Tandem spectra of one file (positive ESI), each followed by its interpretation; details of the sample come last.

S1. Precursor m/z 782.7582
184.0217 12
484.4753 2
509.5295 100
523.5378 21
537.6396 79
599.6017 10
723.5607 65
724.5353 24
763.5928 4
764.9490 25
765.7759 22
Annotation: Ion formula probably C49H100NO5+. RT = 71.7 min

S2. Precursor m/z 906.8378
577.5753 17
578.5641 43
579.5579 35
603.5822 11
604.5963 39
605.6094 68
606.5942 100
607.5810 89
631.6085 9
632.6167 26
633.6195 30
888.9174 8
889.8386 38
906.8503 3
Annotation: Ion formula probably C57H110NO6+. What was isolated is the M+2 isotope of that ion. Confidence 0.68. RT = 71.8 min

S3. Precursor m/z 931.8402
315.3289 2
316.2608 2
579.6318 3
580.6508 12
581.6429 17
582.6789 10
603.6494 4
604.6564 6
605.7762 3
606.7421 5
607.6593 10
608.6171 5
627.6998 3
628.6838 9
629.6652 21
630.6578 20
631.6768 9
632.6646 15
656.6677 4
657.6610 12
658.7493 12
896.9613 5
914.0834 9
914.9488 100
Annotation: Ion formula probably C58H111N2O6+. This ion alone may not settle the call. RT = 71.7 min

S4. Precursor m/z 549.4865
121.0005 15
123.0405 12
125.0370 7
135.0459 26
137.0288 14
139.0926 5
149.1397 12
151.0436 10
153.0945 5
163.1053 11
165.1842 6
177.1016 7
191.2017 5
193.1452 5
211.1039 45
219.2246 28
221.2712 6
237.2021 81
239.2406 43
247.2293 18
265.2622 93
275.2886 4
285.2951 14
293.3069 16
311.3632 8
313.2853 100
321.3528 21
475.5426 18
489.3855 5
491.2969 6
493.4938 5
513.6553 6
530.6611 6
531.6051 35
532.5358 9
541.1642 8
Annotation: Ion formula C35H65O4+; adduct and structure open. This scan alone may not settle the call. RT = 71.3 min

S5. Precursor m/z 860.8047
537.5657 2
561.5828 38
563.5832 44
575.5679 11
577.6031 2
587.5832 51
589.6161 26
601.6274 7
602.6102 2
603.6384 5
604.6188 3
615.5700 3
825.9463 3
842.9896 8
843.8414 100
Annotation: Ion formula probably C55H106NO5+. This scan alone may not settle the call. RT = 71.8 min

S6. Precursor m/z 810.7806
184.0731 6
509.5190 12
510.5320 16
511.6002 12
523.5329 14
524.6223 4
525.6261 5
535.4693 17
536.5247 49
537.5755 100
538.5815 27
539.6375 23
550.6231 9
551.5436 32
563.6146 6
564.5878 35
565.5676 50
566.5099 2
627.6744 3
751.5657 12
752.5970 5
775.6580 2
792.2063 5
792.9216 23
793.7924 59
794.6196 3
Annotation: Ion formula probably C51H102NO5+. What was isolated is the M+2 isotope of that ion. RT = 71.7 min

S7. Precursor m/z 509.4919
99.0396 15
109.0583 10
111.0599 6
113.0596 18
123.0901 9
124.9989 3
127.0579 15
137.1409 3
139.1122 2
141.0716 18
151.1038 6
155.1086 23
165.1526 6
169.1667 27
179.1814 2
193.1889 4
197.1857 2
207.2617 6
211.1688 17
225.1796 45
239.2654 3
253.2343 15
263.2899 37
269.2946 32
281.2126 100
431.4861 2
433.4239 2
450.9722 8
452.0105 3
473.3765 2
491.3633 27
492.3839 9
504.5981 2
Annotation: Ion formula probably C33H65O3+. This scan alone may not settle the call. Much of the strong signal is not assigned to this ion. RT = 71.7 min

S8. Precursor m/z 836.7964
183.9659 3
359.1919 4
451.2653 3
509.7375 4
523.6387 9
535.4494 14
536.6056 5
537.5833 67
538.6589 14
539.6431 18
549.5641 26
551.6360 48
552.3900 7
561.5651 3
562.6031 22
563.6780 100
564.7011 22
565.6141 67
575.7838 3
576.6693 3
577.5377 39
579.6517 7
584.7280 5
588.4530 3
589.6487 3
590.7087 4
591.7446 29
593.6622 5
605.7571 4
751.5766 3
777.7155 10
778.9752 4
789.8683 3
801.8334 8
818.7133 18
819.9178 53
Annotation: Ion formula probably C53H104NO5+. What was isolated is the M+2 isotope of that ion. RT = 71.8 min

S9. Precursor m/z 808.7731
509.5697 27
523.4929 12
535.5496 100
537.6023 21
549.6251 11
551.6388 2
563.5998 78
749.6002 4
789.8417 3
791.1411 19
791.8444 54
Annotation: Ion formula probably C51H102NO5+. This scan alone may not settle the call. RT = 71.6 min

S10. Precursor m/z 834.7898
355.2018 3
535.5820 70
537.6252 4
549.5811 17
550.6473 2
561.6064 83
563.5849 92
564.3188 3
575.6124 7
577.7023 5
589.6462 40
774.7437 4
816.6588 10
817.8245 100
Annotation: Ion formula probably C53H104NO5+. RT = 71.7 min

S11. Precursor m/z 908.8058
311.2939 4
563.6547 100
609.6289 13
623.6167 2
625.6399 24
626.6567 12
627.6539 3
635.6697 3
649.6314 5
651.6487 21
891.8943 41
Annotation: Ion formula probably C59H106NO5+. This ion alone may not settle the call. RT = 71.3 min

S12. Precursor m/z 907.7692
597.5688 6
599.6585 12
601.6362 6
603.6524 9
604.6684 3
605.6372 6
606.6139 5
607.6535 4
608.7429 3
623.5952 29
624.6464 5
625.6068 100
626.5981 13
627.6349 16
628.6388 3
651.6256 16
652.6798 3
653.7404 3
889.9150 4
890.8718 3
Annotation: Ion formula C57H104NaO6+; adduct and structure open. This scan alone may not settle the call. RT = 71.4 min

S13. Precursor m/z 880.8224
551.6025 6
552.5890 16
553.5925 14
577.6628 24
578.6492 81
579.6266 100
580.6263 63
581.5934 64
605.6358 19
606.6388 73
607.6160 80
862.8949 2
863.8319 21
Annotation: Ion formula probably C55H108NO6+. What was isolated is the M+2 isotope of that ion. RT = 71.8 min

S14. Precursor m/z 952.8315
293.2196 3
311.2222 6 C18H31O4+
341.3147 2
605.6322 4
607.6374 100 C41H83O2+
623.6633 2
651.6047 23 C45H79O2+
679.6443 2
935.8577 25
Annotation: Ion formula probably C61H110NO6+. RT = 71.6 min

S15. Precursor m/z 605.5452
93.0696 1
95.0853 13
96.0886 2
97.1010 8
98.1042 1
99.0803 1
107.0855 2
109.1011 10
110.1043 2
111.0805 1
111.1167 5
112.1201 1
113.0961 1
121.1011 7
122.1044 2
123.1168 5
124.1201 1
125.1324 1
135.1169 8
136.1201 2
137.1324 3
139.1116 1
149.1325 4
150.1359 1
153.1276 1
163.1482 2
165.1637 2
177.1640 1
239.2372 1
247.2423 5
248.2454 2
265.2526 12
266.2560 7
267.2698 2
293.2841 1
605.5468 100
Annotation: Small ions: 165.1637 C12H21+, 163.1482 C12H19+, 153.1276 C10H17O+, 149.1325 C11H17+, 139.1116 C9H15O+, 137.1324 C10H17+, 135.1169 C10H15+, 125.1324 C9H17+, 123.1168 C9H15+, 121.1011 C9H13+, 111.1167 C8H15+, 109.1011 C8H13+, 107.0855 C8H11+, 97.1010 C7H13+, 95.0853 C7H11+, 93.0696 C7H9+. RT = 71.3 min

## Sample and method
Source: Homo sapiens
MS platform: LTQ Orbitrap Velos
Method: lipidomics, positive mode
Treatment: MERS-CoV delta35 mutant infection
Time: 0 hours
Material: Calu-3 2B4 cells
Project: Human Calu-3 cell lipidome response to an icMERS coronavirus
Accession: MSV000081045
